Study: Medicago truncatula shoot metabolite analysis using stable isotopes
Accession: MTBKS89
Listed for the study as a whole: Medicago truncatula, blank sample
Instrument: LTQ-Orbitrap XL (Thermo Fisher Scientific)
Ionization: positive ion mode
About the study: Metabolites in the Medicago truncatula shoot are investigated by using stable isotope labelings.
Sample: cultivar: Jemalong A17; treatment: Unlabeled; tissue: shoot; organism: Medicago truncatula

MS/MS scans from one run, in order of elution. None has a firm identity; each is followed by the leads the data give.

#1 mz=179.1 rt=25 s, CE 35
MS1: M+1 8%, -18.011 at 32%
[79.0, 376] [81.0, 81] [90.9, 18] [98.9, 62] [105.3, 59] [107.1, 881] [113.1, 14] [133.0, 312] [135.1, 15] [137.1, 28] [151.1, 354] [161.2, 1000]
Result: Tentative composition C10H11O3+. This spectrum alone may not be enough to confirm it.

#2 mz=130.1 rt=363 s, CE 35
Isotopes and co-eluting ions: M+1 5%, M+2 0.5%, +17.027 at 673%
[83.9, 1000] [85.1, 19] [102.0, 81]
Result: Tentative composition C5H8NO3+. This spectrum alone may not be enough to confirm it.

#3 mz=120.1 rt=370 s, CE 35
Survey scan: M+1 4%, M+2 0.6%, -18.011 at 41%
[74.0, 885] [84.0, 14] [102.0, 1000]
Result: Tentative composition C4H10NO3+. This spectrum alone may not be enough to confirm it.

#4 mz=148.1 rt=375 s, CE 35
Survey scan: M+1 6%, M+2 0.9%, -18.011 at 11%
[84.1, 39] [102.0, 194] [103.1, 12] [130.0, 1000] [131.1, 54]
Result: Tentative composition C5H10NO4+. This spectrum alone may not be enough to confirm it.

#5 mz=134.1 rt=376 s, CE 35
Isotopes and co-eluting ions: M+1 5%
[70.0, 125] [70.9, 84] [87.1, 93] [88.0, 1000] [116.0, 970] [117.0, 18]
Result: Tentative composition C5H12NO3+. This spectrum alone may not be enough to confirm it.

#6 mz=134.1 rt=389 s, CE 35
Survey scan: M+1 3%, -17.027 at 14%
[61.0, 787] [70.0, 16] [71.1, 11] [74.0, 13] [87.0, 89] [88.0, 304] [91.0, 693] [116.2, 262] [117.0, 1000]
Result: Tentative composition C3H8N3O3+. This spectrum alone may not be enough to confirm it.

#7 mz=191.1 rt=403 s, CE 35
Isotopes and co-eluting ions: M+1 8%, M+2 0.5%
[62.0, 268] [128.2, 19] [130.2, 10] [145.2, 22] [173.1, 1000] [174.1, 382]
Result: Tentative composition C7H15N2O4+. This spectrum alone may not be enough to confirm it.

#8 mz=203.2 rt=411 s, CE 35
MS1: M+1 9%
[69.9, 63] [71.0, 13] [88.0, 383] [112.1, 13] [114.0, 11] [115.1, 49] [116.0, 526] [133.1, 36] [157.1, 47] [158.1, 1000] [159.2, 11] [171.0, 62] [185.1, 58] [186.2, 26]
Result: Tentative composition C8H19N4O2+. This spectrum alone may not be enough to confirm it.

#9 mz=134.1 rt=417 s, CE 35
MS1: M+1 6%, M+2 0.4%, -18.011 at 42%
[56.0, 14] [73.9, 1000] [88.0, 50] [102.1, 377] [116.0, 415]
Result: Tentative composition C5H12NO3+. This spectrum alone may not be enough to confirm it.

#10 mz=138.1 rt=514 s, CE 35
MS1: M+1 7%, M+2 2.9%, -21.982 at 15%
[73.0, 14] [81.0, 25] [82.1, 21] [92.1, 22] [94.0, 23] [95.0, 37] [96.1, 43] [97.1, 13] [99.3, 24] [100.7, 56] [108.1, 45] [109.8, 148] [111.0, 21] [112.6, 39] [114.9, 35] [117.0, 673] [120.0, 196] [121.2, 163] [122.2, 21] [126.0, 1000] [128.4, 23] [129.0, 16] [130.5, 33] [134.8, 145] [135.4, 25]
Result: Tentative composition C7H8NO2+. This spectrum alone may not be enough to confirm it.

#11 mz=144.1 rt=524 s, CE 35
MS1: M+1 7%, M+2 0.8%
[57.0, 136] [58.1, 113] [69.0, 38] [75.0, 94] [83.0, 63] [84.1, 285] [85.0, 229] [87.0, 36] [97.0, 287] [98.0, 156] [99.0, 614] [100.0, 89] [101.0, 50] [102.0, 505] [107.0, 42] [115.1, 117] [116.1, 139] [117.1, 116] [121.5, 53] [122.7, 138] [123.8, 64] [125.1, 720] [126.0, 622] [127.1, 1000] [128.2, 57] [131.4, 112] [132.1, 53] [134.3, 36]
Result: Tentative composition C7H14NO2+. This spectrum alone may not be enough to confirm it.

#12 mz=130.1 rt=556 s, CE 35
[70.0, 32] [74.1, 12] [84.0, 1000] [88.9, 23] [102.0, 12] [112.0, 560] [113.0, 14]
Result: Tentative composition C6H12NO2+. This spectrum alone may not be enough to confirm it. The spectrum may be mixed.

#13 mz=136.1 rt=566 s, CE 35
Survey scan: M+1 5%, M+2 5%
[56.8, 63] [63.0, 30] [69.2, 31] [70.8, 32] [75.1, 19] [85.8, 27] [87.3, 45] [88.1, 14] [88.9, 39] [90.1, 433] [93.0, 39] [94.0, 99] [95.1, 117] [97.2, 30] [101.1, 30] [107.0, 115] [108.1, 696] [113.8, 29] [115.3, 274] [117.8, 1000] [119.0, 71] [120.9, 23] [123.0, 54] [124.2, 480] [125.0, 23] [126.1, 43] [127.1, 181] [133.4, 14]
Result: Tentative composition C5H6N5+. This spectrum alone may not be enough to confirm it.

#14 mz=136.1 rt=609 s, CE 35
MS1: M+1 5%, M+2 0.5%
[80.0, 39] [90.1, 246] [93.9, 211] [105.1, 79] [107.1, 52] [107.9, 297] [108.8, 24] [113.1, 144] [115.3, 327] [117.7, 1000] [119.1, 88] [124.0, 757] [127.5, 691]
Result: Tentative composition C5H6N5+. This spectrum alone may not be enough to confirm it.

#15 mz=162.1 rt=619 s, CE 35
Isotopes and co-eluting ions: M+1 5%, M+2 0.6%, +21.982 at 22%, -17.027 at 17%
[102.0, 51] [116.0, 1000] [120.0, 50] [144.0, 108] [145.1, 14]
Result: Tentative composition C6H12NO4+. This spectrum alone may not be enough to confirm it.

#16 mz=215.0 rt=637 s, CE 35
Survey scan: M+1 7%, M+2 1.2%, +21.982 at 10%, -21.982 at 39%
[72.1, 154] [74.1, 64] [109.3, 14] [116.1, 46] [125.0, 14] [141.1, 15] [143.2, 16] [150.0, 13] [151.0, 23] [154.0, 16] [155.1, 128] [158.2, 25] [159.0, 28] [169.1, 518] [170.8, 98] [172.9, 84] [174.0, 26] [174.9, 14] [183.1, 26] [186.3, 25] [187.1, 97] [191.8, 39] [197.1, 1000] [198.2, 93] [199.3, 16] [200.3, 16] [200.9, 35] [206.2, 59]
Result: Tentative composition C6H8NaO7+. This spectrum alone may not be enough to confirm it.

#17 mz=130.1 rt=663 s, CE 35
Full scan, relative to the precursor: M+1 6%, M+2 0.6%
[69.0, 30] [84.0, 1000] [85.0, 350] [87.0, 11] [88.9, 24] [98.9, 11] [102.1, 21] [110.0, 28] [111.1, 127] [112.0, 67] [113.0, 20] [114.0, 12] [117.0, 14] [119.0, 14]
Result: Tentative composition C5H8NO3+. This spectrum alone may not be enough to confirm it.

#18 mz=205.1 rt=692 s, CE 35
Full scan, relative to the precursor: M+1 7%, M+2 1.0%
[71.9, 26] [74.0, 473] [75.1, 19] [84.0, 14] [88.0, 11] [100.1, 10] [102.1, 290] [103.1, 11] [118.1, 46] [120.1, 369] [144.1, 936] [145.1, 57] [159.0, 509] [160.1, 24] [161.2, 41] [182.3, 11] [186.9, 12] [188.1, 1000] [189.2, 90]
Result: Tentative composition C7H13N2O5+. This spectrum alone may not be enough to confirm it.

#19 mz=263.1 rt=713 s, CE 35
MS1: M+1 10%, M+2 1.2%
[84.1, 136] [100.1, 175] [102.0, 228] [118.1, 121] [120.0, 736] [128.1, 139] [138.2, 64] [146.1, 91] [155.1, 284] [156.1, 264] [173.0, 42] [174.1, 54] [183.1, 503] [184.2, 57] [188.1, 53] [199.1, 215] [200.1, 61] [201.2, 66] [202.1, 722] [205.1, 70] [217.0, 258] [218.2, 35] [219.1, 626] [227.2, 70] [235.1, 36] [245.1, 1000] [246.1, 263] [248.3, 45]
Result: Tentative composition C10H16FN2O3S+. This spectrum alone may not be enough to confirm it.
